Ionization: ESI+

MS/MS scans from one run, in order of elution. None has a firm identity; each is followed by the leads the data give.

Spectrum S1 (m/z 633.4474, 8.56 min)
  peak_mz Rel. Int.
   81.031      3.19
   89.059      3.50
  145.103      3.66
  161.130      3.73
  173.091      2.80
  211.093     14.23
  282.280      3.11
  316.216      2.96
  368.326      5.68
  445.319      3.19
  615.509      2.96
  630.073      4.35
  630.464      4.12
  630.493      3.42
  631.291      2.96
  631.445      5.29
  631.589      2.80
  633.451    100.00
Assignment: Best ion formula, uncertain: C39H62NaO5+. Another ion of the same compound would help confirm this.

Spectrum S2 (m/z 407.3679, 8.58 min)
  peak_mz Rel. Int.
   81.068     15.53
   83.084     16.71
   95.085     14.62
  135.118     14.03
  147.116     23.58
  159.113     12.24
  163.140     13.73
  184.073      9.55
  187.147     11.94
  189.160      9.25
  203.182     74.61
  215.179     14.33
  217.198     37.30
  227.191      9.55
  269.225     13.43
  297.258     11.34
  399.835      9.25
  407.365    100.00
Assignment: Ion formula C30H47+; adduct and structure open. This scan alone may not settle the call.

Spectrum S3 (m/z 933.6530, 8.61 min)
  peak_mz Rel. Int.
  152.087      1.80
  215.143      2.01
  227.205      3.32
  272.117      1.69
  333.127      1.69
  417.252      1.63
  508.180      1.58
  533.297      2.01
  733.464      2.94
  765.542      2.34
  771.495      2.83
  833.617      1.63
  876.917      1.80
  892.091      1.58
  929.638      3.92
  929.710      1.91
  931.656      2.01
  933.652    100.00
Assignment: Best ion formula, uncertain: C48H94NaO15+. Another ion of the same compound would help confirm this.

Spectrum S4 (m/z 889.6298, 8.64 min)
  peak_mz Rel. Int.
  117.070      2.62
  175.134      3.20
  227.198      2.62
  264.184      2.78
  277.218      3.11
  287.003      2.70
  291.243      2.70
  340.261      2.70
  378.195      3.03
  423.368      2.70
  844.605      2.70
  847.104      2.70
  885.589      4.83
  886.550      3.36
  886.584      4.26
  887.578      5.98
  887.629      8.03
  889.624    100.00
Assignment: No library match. Formula: undetermined. Precursor loses CH3NO to 844.605. By mass alone: 117.070 C9H9+.

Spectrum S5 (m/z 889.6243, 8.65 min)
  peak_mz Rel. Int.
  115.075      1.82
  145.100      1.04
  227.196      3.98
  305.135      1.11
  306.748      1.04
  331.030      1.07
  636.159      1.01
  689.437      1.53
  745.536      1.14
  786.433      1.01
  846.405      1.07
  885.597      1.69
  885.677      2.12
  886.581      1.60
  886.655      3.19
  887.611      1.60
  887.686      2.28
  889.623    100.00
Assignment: Best ion formula, uncertain: C46H90NaO14+. This scan alone may not settle the call.

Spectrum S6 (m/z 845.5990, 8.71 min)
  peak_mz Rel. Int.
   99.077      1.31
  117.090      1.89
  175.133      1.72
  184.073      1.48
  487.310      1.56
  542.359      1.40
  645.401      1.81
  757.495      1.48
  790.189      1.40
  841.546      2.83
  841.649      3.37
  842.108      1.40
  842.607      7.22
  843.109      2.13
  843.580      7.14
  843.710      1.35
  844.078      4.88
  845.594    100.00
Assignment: Best ion formula, uncertain: C44H86NaO13+. This scan alone may not settle the call.

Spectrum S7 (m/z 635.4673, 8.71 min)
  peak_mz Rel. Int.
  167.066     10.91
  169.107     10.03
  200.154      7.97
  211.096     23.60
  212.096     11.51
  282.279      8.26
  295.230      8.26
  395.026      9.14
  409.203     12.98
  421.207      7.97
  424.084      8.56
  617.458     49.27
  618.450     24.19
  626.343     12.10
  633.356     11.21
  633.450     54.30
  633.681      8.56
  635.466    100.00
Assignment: Best ion formula, uncertain: C41H63O5+.

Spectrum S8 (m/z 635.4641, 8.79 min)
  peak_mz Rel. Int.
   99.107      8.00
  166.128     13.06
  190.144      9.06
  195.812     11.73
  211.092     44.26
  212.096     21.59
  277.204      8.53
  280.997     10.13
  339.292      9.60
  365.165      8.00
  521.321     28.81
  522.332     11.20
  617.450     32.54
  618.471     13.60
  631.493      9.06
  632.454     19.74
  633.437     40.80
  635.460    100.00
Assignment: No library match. Formula: undetermined. Precursor loses H2O to 617.450.

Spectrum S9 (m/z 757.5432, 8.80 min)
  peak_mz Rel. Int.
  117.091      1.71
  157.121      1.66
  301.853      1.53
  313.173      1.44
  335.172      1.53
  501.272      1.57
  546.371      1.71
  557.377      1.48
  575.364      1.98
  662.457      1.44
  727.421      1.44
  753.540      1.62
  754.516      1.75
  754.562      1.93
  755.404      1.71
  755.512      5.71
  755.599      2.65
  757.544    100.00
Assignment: Best ion formula, uncertain: C40H78NaO11+. Another ion of the same compound would help confirm this.

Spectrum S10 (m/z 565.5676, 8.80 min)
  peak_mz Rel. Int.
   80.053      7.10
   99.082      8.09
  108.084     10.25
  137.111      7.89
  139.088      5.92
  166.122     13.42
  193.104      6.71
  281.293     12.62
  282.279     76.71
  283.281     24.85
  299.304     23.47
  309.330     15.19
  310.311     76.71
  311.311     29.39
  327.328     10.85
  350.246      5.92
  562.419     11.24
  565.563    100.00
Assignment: Best ion formula, uncertain: C36H73N2O2+.
Fragment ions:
- 166.122: C10H16NO+
- 281.293: C18H37N2+
- 282.279: C18H36NO+
- 299.304: C18H39N2O+
- 310.311: C20H40NO+
- 565.563: C36H73N2O2+ (precursor)
Structure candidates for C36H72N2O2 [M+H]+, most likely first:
- N-[2-(hexadecanoylamino)ethyl]octadecanamide, CCCCCCCCCCCCCCCCCC(=O)NCCNC(=O)CCCCCCCCCCCCCCC: 31%
- N-[4-(hexadecanoylamino)butyl]hexadecanamide, CCCCCCCCCCCCCCCC(=O)NCCCCNC(=O)CCCCCCCCCCCCCCC: 3%
- none of these: 66%

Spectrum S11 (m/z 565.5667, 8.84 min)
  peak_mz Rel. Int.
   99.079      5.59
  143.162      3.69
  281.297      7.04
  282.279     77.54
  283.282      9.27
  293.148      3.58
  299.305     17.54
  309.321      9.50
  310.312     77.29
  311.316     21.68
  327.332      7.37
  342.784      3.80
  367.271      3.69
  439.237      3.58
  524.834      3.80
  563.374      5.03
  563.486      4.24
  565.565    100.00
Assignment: Ion formula C36H73N2O2+; adduct and structure open. This scan alone may not settle the call.

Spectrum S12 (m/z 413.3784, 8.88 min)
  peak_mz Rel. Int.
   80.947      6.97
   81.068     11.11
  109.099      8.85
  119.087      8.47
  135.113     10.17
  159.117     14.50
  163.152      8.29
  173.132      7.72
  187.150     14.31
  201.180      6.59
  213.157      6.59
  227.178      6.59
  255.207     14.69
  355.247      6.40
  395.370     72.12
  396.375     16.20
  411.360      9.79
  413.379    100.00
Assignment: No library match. Formula: undetermined. By mass alone: 173.132 C13H17+, 159.117 C12H15+.

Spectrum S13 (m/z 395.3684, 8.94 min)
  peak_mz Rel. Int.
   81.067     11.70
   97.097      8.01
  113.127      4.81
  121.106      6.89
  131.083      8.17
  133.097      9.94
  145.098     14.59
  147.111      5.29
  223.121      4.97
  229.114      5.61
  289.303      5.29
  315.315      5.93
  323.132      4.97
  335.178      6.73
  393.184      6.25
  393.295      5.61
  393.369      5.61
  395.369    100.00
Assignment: Best ion formula, uncertain: C29H47+. This scan alone may not settle the call.

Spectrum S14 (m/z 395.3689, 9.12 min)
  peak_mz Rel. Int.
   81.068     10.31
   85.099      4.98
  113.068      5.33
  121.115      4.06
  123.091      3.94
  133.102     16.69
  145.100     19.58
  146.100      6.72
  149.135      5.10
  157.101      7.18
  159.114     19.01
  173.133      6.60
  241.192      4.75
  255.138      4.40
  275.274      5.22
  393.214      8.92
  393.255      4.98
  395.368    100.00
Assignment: Best ion formula, uncertain: C29H47+. This scan alone may not settle the call.

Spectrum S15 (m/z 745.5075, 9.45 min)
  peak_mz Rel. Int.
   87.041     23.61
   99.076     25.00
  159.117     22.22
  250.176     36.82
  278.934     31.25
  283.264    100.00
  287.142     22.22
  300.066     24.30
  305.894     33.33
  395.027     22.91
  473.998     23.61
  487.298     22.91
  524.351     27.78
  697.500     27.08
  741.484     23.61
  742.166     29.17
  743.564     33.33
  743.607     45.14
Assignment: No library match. Formula: undetermined. By mass alone: 159.117 C12H15+.

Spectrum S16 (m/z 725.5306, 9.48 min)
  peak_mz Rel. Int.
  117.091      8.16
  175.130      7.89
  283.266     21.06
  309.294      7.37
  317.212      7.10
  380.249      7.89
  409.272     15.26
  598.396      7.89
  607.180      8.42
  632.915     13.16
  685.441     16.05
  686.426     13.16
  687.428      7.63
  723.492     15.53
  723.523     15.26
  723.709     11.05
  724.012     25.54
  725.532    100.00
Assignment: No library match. Formula: undetermined. By mass alone: 117.091 C6H13O2+.

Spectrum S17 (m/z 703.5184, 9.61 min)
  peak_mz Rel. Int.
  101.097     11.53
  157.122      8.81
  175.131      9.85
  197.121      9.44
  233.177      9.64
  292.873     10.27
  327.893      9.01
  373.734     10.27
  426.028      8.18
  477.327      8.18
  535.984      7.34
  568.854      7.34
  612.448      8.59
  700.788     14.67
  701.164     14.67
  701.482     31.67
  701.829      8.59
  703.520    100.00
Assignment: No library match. Formula: undetermined. By mass alone: 157.122 C9H17O2+.

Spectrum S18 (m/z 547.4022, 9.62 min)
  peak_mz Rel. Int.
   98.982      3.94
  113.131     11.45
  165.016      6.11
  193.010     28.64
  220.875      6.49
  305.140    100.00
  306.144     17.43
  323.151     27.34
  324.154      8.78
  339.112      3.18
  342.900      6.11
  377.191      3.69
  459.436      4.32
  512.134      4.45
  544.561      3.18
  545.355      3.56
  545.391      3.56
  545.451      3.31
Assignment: Ion formula C33H55O6+; adduct and structure open. This scan alone may not settle the call.

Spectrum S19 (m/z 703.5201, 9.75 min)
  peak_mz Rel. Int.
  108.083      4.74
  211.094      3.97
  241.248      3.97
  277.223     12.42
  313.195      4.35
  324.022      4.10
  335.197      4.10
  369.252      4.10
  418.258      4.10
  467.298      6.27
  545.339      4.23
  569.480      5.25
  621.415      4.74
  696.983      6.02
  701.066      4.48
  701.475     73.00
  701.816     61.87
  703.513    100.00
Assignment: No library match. Formula: undetermined.

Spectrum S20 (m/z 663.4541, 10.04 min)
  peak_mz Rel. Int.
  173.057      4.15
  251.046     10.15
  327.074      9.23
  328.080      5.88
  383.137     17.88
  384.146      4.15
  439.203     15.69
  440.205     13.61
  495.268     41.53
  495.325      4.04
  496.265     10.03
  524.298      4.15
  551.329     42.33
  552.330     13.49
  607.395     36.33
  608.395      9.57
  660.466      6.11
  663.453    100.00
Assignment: [M+H]+ of C42H63O4P; best candidate, uncertain: Tris(2,4-di-tert-butylphenyl)phosphate, CC(C)(C)c1ccc(OP(=O)(Oc2ccc(C(C)(C)C)cc2C(C)(C)C)Oc2ccc(C(C)(C)C)cc2C(C)(C)C)c(C(C)(C)C)c1.

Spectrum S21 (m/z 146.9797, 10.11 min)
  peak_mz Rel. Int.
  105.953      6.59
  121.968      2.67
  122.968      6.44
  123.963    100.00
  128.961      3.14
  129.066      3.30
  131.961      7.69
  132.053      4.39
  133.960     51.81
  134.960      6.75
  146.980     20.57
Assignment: Reads as inorganic or metal-containing ion.

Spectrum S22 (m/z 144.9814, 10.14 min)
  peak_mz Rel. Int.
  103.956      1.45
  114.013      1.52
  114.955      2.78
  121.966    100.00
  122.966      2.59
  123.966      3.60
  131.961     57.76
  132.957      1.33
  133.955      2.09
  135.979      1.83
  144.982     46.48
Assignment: Reads as inorganic or metal-containing ion.

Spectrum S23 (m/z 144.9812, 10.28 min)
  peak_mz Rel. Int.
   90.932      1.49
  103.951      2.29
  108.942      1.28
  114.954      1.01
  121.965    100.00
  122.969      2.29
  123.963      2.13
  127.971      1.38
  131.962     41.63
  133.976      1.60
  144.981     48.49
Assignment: Reads as inorganic or metal-containing ion.

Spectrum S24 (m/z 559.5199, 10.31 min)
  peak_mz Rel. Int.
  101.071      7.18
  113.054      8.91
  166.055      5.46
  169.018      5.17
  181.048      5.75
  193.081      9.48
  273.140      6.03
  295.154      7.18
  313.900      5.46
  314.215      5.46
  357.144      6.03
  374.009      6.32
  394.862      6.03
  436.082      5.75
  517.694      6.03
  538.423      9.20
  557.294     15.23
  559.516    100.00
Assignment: Best ion formula, uncertain: C34H68N2NaO2+. Another ion of the same compound would help confirm this.

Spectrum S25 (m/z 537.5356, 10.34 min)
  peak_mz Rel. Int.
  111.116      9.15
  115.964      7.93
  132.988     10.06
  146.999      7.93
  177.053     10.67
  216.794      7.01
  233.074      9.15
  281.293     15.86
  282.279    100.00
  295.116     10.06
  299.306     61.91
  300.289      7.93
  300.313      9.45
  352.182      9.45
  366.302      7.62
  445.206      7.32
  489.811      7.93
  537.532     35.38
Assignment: Ion C34H69N2O2+, likely [M+H]+ of C34H68N2O2; structure open. Class: Fatty Acyls.
Fragment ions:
- 111.116: C8H15+
- 281.293: C18H37N2+
- 282.279: C18H36NO+
- 299.306: C18H39N2O+
- 300.289: C18H38NO2+
- 537.532: C34H69N2O2+ (precursor)
Structure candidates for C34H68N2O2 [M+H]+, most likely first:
- N-[2-(hexadecanoylamino)ethyl]hexadecanamide, CCCCCCCCCCCCCCCC(=O)NCCNC(=O)CCCCCCCCCCCCCCC: 38%
- 2-hexyl-N-[2-(2-hexyldecanoylamino)ethyl]decanamide, CCCCCCCCC(CCCCCC)C(=O)NCCNC(=O)C(CCCCCC)CCCCCCCC: 7%
- none of these: 55%
